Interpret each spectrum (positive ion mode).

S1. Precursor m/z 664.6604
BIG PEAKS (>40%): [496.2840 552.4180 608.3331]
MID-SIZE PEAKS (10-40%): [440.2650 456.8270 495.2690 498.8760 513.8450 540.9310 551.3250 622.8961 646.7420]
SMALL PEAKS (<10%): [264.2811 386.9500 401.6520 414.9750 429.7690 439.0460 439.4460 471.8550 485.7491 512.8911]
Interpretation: Ion formula probably C43H86NO3+. Much of the strong signal is not assigned to this ion. It comes off at 2102 s.

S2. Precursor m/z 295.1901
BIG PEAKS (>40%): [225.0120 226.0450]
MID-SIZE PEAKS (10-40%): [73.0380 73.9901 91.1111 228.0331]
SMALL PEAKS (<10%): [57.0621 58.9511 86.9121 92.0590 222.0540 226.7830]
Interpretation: Reads as siloxane background ion. This scan alone may not settle the call. Estimated probability 0.93. It comes off at 2103 s.

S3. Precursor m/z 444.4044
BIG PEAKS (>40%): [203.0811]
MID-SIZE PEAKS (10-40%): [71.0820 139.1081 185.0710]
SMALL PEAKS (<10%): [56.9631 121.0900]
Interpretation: Ion formula C26H54NO4+; adduct and structure open. This scan alone may not settle the call. Much of the strong signal is not assigned to this ion. It comes off at 2103 s.

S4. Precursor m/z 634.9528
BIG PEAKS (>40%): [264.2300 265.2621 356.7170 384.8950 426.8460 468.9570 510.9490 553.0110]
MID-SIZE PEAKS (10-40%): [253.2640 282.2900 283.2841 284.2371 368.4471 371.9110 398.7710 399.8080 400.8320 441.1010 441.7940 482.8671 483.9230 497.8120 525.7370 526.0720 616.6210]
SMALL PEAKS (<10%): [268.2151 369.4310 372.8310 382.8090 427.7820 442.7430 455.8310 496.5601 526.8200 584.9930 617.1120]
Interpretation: Reads as inorganic or metal-containing ion. Estimated probability 0.65. It comes off at 2103 s.

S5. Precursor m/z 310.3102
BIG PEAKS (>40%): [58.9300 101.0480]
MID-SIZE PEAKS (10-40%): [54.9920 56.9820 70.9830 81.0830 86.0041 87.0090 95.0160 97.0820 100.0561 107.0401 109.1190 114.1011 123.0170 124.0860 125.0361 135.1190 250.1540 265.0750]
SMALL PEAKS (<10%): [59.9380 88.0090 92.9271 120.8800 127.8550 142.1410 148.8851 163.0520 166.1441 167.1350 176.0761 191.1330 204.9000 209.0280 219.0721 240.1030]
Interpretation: Ion formula probably C20H40NO+. Much of the strong signal is not assigned to this ion. It comes off at 2103 s.

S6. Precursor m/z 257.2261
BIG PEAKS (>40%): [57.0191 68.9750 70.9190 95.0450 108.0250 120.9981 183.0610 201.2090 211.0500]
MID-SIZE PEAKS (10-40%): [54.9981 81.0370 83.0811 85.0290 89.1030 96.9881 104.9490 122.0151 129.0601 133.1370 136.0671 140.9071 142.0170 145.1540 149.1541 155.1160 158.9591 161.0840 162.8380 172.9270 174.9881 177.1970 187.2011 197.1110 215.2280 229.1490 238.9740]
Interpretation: Ion formula probably C19H29+. May be an in-source fragment. Much of the strong signal is not assigned to this ion. It comes off at 2104 s.

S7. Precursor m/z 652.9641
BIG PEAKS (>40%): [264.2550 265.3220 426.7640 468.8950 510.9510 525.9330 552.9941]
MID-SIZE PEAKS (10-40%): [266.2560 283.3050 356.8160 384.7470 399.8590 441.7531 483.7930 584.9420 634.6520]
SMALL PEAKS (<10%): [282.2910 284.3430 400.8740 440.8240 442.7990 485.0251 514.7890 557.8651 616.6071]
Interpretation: Reads as inorganic or metal-containing ion. Estimated probability 0.65. It comes off at 2104 s.

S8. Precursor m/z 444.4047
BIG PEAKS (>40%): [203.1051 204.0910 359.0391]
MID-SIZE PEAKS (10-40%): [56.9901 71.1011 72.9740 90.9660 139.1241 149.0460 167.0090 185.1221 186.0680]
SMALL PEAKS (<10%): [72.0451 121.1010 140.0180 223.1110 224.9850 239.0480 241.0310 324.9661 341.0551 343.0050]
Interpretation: Ion formula probably C26H54NO4+. Much of the strong signal is not assigned to this ion. It comes off at 2104 s.

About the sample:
Sample origin: Homo sapiens
Mass spectrometer: Orbitrap Eclipse
Material: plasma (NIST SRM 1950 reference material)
Method: MS/MS in quadrupole linear ion trap
Study: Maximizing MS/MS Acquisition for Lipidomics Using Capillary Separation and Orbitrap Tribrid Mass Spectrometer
Keywords: lipidomics, nanoLC, tribrid instrument
